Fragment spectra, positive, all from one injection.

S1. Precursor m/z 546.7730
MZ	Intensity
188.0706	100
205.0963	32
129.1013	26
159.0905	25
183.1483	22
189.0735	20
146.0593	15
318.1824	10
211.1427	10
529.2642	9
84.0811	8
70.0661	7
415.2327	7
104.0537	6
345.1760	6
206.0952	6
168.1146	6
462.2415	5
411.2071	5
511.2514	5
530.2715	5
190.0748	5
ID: Fragments with one fitting formula: 159.0905 C10H11N2+, 84.0811 C5H10N+. Observed at 4.1 min.

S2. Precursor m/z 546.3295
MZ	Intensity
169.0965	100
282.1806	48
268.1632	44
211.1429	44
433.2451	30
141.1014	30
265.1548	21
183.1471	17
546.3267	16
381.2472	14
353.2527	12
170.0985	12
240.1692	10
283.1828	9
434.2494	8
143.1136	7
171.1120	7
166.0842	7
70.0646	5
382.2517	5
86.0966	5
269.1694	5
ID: [M+H]+ of C28H43N5O6; a weak lead is CCC(C)C(N)C(=O)N1CCCC1C(=O)NC(C)C(=O)NC(C(=O)NC(Cc1ccccc1)C(=O)O)C(C)C or something close to it. Likely class: Polypeptides. Estimated probability 0.52. Observed at 4.2 min.
Ranked candidates for C28H43N5O6 [M+H]+: CCC(C)C(N)C(=O)N1CCCC1C(=O)NC(C)C(=O)NC(C(=O)NC(Cc1ccccc1)C(=O)O)C(C)C 41%; CC(C)CC(N)C(=O)N1CCCC1C(=O)NC(C)C(=O)NC(C(=O)NC(Cc1ccccc1)C(=O)O)C(C)C (in silico) 4%; something else 55%

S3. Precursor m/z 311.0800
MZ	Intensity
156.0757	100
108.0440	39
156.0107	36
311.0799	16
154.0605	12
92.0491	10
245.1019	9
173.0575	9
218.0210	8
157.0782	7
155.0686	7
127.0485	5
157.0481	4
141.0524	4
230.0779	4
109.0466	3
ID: Likely Sulfadimethoxine, COc1cc(NS(=O)(=O)c2ccc(N)cc2)nc(OC)n1 (C12H14N4O4S, [M+H]+). Estimated probability 0.79. Observed at 4.4 min.
Ranked candidates for C12H14N4O4S [M+H]+: Sulfadimethoxine, COc1cc(NS(=O)(=O)c2ccc(N)cc2)nc(OC)n1 79%; sulphamoprine, COc1cc(OC)nc(NS(=O)(=O)c2ccc(N)cc2)n1 9%; Sulfadoxine, COc1ncnc(NS(=O)(=O)c2ccc(N)cc2)c1OC 5%; something else 7%

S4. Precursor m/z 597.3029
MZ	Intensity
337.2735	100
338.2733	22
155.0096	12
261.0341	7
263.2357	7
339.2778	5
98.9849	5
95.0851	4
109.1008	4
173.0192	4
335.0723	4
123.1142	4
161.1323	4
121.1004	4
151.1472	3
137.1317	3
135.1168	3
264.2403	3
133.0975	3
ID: Tentatively the lipid LPI 18:2 (C27H49O12P, [M+H]+). Estimated probability 0.67. Observed at 6.6 min.

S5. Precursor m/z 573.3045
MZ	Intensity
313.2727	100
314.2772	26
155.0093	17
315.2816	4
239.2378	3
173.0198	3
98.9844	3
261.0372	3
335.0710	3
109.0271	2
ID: Likely the lipid LPI 16:0 (C25H49O12P, [M+H]+). Estimated probability 0.90. Observed at 6.7 min.

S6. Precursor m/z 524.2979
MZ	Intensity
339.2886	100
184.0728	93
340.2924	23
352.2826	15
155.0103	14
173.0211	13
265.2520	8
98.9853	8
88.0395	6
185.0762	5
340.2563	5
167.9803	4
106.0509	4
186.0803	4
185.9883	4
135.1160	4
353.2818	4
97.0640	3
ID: Tentatively the lipid LPS 18:1 (C24H46NO9P, [M+H]+). Estimated probability 0.64. Observed at 7.0 min.

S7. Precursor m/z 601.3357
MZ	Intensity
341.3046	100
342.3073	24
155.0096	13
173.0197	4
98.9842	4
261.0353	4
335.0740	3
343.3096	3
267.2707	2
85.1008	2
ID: Likely the lipid LPI 18:0 (C27H53O12P, [M+H]+). Estimated probability 0.78. Observed at 7.4 min.

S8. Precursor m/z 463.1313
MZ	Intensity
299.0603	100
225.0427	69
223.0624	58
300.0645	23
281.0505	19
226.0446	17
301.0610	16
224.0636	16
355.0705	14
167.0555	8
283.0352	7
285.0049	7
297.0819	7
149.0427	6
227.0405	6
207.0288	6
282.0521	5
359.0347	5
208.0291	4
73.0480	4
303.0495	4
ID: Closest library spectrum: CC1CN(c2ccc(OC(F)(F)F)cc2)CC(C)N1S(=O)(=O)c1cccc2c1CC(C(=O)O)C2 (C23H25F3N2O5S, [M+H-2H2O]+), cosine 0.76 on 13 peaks; too weak to name it. Observed at 8.3 min.

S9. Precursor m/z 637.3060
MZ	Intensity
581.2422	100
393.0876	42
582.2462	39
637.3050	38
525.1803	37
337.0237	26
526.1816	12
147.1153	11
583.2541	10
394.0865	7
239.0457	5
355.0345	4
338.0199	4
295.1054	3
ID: Neutral losses: C4H8 to 581.2422. Ion formula probably C33H51O8P2+. Estimated probability 0.58. Observed at 8.8 min.
Ranked candidates for C33H50O8P2 [M+H]+: CC(C)(C)c1ccc(OP2(=O)OCC3(CO2)COP(=O)(Oc2ccc(C(C)(C)C)cc2C(C)(C)C)OC3)c(C(C)(C)C)c1 47%; something else 53%

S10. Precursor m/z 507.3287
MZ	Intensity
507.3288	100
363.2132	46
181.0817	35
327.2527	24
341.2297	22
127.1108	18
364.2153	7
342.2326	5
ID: Assigned ions: 363.2132 C19H32NaO5+, 327.2527 C19H35O4+, 181.0817 C8H14NaO3+, 127.1108 C8H15O+. Ion formula probably C27H48NaO7+. Observed at 9.1 min.

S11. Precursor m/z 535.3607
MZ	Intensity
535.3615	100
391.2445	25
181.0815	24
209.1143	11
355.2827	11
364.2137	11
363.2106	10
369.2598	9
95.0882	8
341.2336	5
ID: Ion formula probably C29H52NaO7+. Observed at 9.6 min.

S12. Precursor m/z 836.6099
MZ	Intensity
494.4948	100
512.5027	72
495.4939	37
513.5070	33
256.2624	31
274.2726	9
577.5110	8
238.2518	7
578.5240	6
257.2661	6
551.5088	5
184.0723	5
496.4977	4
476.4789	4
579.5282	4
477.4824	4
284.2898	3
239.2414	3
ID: Neutral losses: C12H20O10 to 512.5027. Peaks explained: 512.5027 C32H66NO3+, 494.4948 C32H64NO2+, 274.2726 C16H36NO2+, 256.2624 C16H34NO+. Likely the lipid Hex2Cer 32:0;O2 (C44H85NO13, [M+H]+). Estimated probability 0.73. Observed at 9.7 min.

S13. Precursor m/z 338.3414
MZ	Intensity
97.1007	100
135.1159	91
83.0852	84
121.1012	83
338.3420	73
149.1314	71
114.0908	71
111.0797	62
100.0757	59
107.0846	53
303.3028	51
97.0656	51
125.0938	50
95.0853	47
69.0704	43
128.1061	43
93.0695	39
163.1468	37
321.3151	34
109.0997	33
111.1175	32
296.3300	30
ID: Neutral losses: NH3 to 321.3151, H2O + NH3 to 303.3028, C2H2O to 296.3300. Peaks explained: 135.1159 C10H15+, 97.1007 C7H13+. Ion C22H44NO+, likely [M+H]+ of C22H43NO; structure open. Estimated probability 0.96. Observed at 9.7 min.

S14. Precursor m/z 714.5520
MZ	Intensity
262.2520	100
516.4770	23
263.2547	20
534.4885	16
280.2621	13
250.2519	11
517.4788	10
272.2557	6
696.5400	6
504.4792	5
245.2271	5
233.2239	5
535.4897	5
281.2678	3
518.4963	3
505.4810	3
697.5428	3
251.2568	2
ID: Neutral losses: C6H12O6 to 534.4885. Assigned ions: 534.4885 C34H64NO3+, 516.4770 C34H62NO2+, 280.2621 C18H34NO+, 262.2520 C18H32N+. Tentatively the lipid HexCer 34:2;O3 (C40H75NO9, [M+H]+). Estimated probability 0.53. Observed at 10.0 min.

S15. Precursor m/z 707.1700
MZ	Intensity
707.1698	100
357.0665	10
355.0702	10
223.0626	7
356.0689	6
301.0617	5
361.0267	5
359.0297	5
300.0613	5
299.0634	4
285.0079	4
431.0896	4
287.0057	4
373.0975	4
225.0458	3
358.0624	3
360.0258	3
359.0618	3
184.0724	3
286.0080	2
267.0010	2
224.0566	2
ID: Likely siloxane background ion. A better scan would help confirm this. Estimated probability 0.93. Observed at 10.0 min.

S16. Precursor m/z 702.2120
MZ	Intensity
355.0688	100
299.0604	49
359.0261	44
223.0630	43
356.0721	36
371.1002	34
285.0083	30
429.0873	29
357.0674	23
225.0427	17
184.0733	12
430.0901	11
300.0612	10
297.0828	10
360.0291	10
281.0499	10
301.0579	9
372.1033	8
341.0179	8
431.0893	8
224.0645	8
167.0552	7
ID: Likely siloxane background ion. Estimated probability 0.95. Observed at 10.0 min.

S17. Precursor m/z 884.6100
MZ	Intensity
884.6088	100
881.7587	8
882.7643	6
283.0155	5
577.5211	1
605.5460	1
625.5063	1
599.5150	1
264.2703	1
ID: Ion formula probably C46H87NNaO13+. A better scan would help confirm this. Observed at 10.1 min.

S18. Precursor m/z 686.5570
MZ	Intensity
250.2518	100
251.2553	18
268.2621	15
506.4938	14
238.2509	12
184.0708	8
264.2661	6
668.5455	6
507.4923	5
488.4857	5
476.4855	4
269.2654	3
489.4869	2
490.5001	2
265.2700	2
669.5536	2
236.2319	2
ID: Neutral losses: C6H12O6 to 506.4938. Tentatively the lipid HexCer 33:1;O2 (C39H75NO8, [M+H]+). Estimated probability 0.56. Observed at 10.1 min.

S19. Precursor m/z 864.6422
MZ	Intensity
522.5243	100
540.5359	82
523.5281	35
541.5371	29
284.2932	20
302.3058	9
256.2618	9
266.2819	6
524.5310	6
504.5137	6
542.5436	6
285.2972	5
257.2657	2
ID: Neutral losses: C12H20O10 to 540.5359. Tentatively the lipid Hex2Cer 34:0;O2 (C46H89NO13, [M+H]+). Estimated probability 0.63. Observed at 10.2 min.

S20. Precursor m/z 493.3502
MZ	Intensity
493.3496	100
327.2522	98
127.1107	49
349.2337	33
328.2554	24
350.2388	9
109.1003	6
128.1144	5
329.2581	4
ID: Ion formula probably C27H50NaO6+. Observed at 10.3 min.

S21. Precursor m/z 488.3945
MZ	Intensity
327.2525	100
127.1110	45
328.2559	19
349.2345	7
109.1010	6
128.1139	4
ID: Fragment formulas: 327.2525 C19H35O4+, 127.1110 C8H15O+, 109.1010 C8H13+. Ion formula probably C27H54NO6+. Observed at 10.3 min.

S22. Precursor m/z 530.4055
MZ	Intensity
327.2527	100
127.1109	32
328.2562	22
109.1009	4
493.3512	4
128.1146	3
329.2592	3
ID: Ion C29H56NO7+, likely [M+NH4]+ of C29H52O7; structure open. Likely class: Glycerolipids. Estimated probability 0.96. Observed at 10.3 min.

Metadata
Source given for the study: food metagenome
Mass spectrometer: maXis
Method: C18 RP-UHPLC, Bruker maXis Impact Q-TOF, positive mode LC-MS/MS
Extract: ethanol
Material: food and beverage
Title: Global Foodomics dataset 3500
